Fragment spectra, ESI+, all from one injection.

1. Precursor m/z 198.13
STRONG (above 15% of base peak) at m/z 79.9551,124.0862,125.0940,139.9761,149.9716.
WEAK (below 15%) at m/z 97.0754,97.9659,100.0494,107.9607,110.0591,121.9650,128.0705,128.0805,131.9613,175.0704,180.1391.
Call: Not annotated. RT 1.1 min.

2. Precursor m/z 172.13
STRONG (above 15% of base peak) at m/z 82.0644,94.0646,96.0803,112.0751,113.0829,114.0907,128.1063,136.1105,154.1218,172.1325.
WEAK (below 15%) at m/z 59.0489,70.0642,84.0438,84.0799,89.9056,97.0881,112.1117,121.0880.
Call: Unknown. RT 1.3 min.

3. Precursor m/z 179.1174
STRONG (above 15% of base peak) at m/z 117.0569,130.0648,132.0804,135.0913,161.1113,179.1177.
WEAK (below 15%) at m/z 59.9420,72.9241,90.0640,118.9061,120.0800,121.0756,121.0843,122.0832,133.0763,136.0216,148.0990,161.0822.
Call: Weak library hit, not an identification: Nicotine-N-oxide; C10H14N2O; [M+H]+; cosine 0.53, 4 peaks. RT 1.4 min.

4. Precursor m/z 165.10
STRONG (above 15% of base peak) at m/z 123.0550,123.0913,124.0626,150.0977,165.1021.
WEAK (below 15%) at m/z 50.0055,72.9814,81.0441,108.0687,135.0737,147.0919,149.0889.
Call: Unknown. RT 1.6 min.

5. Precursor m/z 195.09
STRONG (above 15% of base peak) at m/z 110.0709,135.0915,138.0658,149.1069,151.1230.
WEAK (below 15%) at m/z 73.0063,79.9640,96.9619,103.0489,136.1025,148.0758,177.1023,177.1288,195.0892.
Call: Unassigned. RT 1.6 min.

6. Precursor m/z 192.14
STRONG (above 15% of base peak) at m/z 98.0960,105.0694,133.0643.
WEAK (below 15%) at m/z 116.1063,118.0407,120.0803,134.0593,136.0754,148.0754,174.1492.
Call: No confident match or formula. RT 1.7 min.

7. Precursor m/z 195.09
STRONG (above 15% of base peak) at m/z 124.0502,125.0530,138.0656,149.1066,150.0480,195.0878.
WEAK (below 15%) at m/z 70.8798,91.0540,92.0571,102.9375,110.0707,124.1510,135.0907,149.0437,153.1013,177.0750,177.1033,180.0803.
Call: Unknown. RT 1.9 min.

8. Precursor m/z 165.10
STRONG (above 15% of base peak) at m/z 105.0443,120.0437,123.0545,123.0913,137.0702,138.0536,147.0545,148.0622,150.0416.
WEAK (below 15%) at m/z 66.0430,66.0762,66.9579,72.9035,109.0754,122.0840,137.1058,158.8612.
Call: Not annotated. RT 2.1 min.

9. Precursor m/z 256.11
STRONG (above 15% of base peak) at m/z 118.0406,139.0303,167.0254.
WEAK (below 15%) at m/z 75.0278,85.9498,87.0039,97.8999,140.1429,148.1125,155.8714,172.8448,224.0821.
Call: No annotation. RT 2.3 min.

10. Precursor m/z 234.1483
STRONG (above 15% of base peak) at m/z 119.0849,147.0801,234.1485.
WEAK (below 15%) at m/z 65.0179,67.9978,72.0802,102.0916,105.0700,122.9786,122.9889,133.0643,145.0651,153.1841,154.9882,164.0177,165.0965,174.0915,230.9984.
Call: No confident match or formula. RT 2.5 min.

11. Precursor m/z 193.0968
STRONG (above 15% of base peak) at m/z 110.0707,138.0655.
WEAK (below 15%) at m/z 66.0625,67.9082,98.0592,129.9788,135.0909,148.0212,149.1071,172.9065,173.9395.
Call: No confident match or formula. RT 2.8 min.

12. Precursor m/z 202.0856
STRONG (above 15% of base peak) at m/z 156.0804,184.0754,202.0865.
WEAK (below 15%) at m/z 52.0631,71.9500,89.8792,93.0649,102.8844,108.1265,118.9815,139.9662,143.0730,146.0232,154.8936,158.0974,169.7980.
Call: No confident match or formula. RT 2.8 min.

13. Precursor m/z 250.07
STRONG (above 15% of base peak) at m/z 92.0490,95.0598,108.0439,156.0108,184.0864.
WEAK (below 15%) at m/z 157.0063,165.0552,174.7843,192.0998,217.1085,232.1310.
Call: Unknown. RT 3.1 min.

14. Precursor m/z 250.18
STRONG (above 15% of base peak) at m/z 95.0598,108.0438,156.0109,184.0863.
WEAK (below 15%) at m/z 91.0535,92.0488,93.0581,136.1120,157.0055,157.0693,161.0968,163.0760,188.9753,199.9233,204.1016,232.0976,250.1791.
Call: No annotation. RT 3.1 min.

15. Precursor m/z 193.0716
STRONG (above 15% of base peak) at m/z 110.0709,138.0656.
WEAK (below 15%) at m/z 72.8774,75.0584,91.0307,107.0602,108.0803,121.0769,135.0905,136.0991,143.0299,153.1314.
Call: No confident match or formula. RT 3.3 min.

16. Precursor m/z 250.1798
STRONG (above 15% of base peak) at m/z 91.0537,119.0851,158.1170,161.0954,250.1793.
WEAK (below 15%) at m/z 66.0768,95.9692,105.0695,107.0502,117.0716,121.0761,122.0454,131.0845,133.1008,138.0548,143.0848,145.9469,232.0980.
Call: Unassigned. RT 3.5 min.

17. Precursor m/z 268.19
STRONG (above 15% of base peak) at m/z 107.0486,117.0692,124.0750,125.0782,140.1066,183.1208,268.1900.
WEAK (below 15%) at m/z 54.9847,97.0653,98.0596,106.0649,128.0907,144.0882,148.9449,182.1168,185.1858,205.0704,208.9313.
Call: Unknown. RT 3.5 min.

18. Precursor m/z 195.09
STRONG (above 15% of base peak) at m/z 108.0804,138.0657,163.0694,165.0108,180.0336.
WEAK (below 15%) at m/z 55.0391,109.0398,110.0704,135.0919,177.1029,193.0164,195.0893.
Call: Unknown. RT 3.5 min.

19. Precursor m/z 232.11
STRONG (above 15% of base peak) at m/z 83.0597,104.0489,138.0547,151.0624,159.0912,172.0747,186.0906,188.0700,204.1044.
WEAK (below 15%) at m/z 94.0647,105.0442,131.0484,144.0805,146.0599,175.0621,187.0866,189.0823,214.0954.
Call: Not annotated. RT 3.6 min.

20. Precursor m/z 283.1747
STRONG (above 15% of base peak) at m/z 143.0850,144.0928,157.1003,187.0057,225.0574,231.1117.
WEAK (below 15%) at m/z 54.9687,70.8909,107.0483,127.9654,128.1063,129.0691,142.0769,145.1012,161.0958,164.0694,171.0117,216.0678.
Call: No confident match or formula. RT 3.6 min.

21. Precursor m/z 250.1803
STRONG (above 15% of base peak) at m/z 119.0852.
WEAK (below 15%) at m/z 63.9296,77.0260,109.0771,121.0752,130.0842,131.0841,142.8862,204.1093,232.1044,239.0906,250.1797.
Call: Not annotated. RT 3.9 min.

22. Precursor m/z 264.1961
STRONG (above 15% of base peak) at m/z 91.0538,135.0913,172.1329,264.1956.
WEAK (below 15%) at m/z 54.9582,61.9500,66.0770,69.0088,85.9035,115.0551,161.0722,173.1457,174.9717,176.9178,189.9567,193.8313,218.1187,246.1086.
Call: Unassigned. RT 4.2 min.

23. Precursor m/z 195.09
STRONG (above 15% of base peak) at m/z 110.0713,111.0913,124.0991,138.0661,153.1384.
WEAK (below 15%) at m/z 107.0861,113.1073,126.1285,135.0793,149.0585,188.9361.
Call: Not annotated. RT 4.3 min.

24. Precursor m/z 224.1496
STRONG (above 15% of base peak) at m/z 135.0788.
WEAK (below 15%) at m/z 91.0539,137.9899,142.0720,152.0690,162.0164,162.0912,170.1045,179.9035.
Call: Unknown. RT 4.4 min.

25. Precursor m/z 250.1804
STRONG (above 15% of base peak) at m/z 107.0489,129.0696,131.0852,133.0646,159.0800,201.1275.
WEAK (below 15%) at m/z 74.9744,83.9377,105.0711,112.0631,145.0644,145.1448,146.0321,206.0116,232.1322,232.1709,250.1782.
Call: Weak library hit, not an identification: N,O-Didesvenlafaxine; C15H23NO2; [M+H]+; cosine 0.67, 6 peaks. RT 4.7 min.

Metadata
Mass spectrometer: LTQ Orbitrap XL
Preparation in this study: LC-HRMS/MS on LTQ Orbitrap XL, positive electrospray ionization mode.
Study design: Non-target screening of polar organic contaminants in Swiss wastewater effluent using high resolution MS/MS.
Sample metadata: method: positive mode, LTQ Orbitrap XL; material: wastewater effluent
Title: Characterising Swiss Wastewater with HR-MS/MS 2014
MassIVE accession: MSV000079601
